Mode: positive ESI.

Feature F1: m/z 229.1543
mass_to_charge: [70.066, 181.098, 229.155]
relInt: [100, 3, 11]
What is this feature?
Likely formula C11H20N2O3 ([M+H]+, ion C11H21N2O3+). Retention 3.1 min.
Possible structures for C11H20N2O3 [M+H]+ (probability): 0.11 Pro-ile, CCC(C)C(NC(=O)C1CCCN1)C(=O)O | 0.89 something else
Peak assignments: 229.155: C11H21N2O3+ precursor | 70.066: C4H8N+

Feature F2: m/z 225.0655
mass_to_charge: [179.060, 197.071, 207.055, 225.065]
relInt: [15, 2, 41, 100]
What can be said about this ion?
Likely phenazine-1-carboxylic acid, O=C(O)c1cccc2nc3ccccc3nc12 (C13H8N2O2, [M+H]+). Likely class: Diazanaphthalenes. Retention 3.1 min.
Possible structures for C13H8N2O2 [M+H]+ (probability): 0.90 phenazine-1-carboxylic acid, O=C(O)c1cccc2nc3ccccc3nc12 | 0.10 something else
Peak assignments: 225.065: C13H9N2O2+ precursor | 207.055: C13H7N2O+ loss of H2O | 197.071: C12H9N2O+ loss of CO | 179.060: C12H7N2+ loss of CH2O2

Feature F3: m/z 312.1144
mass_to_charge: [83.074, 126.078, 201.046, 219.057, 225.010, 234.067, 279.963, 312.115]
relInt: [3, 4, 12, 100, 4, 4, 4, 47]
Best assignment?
Ranked ion formulas (unconfirmed): C17H15FN3O2+ 0.50; C18H19NO2P+ 0.49. If right, neutral C17H14FN3O2, [M+H]+. Under C17H15FN3O2+: peaks explained: 234.067 C11H9FN3O2+, 219.057 C11H8FN2O2+. Retention 3.3 min.

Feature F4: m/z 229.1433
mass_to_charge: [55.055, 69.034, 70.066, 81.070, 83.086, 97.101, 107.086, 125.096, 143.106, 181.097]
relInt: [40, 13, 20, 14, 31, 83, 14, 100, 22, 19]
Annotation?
Losses from the precursor: C5H8O4 to 97.101, C6H10O4 to 83.086. Fragments with one fitting formula: 143.106 C8H15O2+, 125.096 C8H13O+, 107.086 C8H11+, 97.101 C7H13+, 83.086 C6H11+, 81.070 C6H9+, 70.066 C4H8N+, 69.034 C4H5O+. Often a marker: 70.066 (proline immonium); isomers are possible. Retention 3.5 min.

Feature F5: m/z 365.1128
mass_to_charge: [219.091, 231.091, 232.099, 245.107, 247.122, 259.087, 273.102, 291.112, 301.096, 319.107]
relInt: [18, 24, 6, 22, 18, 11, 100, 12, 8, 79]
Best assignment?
Likely formula C20H16N2O5 ([M+H]+, ion C20H17N2O5+). Retention 3.6 min.
Peak assignments: 291.112: C18H15N2O2+ loss of C2H2O3 | 273.102: C18H13N2O+ loss of C2H4O4 | 259.087: C17H11N2O+ | 247.122: C17H15N2+ | 245.107: C17H13N2+ | 231.091: C16H11N2+ | 219.091: C15H11N2+

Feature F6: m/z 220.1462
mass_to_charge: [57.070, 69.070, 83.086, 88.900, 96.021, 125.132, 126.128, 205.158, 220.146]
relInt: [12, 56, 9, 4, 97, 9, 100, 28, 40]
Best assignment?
Fragments with one fitting formula: 126.128 C8H16N+, 125.132 C9H17+, 83.086 C6H11+. Retention 3.8 min.

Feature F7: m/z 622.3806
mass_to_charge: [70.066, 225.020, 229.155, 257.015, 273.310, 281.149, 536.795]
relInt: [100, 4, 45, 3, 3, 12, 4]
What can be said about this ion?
Likely formula C31H51N5O8 ([M+H]+, ion C31H52N5O8+). Another ion of the same compound would help confirm this. Retention 4.2 min.
Peak assignments: 281.149: C12H19N5O3+• | 229.155: C11H21N2O3+ | 70.066: C4H8N+

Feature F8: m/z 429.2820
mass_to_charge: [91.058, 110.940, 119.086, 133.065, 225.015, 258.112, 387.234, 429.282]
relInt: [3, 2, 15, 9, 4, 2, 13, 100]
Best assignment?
Fragments with one fitting formula: 133.065 C9H9O+, 119.086 C9H11+. Retention 4.3 min.

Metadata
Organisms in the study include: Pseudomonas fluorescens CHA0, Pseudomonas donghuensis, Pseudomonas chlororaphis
MS platform: Q Exactive HF
Preparation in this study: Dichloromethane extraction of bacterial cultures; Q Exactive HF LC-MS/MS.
Sample: extract: dichloromethane
Title: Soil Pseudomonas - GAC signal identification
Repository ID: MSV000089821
